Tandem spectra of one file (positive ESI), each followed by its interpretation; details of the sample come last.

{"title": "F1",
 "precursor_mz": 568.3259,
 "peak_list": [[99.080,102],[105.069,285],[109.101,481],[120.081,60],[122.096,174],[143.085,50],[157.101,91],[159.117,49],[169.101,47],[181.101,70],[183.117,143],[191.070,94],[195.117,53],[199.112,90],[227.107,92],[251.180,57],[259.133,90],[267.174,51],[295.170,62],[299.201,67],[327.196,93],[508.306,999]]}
Best ion formula, uncertain: C33H46NO7+. Retention 14.9 min.
Peaks: 508.306 C31H42NO5+ (loss of C2H4O2); 299.201 C20H27O2+; 295.170 C20H23O2+; 267.174 C19H23O+; 259.133 C16H19O3+; 251.180 C19H23+; 199.112 C14H15O+; 195.117 C15H15+; 191.070 C11H11O3+; 181.101 C14H13+; 143.085 C11H11+; 122.096 C8H12N+; 120.081 C8H10N+; 109.101 C8H13+; 105.069 C8H9+; 99.080 C6H11O+

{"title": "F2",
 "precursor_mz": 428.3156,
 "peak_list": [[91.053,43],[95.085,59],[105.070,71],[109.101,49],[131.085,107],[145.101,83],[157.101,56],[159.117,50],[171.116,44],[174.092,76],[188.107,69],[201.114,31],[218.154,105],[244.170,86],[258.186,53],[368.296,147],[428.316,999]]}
Best ion formula, uncertain: C27H42NO3+. Retention 14.9 min.
Peaks: 428.316 precursor; 244.170 C16H22NO+; 218.154 C14H20NO+; 201.114 C13H15NO+•; 109.101 C8H13+; 105.070 C8H9+; 95.085 C7H11+; 91.053 C7H7+

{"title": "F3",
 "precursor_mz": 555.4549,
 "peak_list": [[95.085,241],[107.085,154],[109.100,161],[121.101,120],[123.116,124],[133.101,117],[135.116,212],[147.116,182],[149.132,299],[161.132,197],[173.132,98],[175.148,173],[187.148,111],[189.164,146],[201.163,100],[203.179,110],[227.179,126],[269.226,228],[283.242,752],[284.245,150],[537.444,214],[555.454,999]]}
Best ion formula, uncertain: C40H59O+. Retention 15.1 min.
Peaks: 555.454 precursor; 537.444 C40H57+ (loss of H2O); 283.242 C21H31+; 269.226 C20H29+; 227.179 C17H23+; 203.179 C15H23+; 201.163 C15H21+; 189.164 C14H21+; 187.148 C14H19+; 175.148 C13H19+; 161.132 C12H17+; 149.132 C11H17+; 123.116 C9H15+; 109.100 C8H13+; 107.085 C8H11+; 95.085 C7H11+

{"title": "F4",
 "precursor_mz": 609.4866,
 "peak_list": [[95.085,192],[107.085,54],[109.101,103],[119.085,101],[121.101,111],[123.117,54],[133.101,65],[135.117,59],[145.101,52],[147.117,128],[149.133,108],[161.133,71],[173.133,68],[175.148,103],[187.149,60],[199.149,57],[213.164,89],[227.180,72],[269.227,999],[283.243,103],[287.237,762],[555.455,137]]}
Composition C40H65O4+; not identified further. Retention 15.2 min.

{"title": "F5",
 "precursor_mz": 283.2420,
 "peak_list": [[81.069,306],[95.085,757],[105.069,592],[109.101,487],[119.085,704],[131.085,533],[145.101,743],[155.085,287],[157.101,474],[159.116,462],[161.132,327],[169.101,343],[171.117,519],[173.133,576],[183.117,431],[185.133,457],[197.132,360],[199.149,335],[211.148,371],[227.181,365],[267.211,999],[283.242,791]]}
Best ion formula, uncertain: C21H31+. Retention 15.2 min.
Peaks: 283.242 precursor; 267.211 C20H27+ (loss of CH4); 161.132 C12H17+; 155.085 C12H11+; 119.085 C9H11+; 109.101 C8H13+; 105.069 C8H9+; 95.085 C7H11+; 81.069 C6H9+

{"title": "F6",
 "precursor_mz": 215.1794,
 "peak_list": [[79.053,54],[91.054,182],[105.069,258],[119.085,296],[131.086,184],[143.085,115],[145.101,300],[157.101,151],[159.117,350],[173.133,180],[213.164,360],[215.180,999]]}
Best ion formula, uncertain: C16H23+. Retention 15.3 min.
Peaks: 215.180 precursor; 143.085 C11H11+ (loss of C5H12); 119.085 C9H11+ (loss of C7H12); 105.069 C8H9+; 91.054 C7H7+; 79.053 C6H7+

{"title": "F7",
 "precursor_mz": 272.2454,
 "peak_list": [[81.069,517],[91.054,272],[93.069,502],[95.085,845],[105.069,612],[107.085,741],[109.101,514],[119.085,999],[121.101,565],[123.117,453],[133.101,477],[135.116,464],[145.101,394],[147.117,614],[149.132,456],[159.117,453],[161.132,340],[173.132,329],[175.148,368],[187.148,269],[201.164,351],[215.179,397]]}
No annotation. Retention 15.5 min.

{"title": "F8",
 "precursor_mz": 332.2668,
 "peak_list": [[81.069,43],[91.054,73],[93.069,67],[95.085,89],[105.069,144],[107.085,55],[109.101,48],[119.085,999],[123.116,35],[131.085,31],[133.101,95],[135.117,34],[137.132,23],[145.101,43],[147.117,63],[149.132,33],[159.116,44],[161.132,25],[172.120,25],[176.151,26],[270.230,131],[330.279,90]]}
Low-mass fragments fit 119.085 C9H11+, 107.085 C8H11+, 105.069 C8H9+, 95.085 C7H11+, 93.069 C7H9+, 91.054 C7H7+. Retention 15.6 min.

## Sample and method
Organism: Dictyota pulchella
Instrument: impact II
Preparation in this study: Organic extracts (MeOH; BuOH and EtOAc fractions of Dichothrix) analyzed by LC-MS/MS on a Bruker impact II.
Data set: Sea Urchin Feeding studies
Tags: cyanobacteria, algae, sea urchin, molassamide, dictyol B
Repository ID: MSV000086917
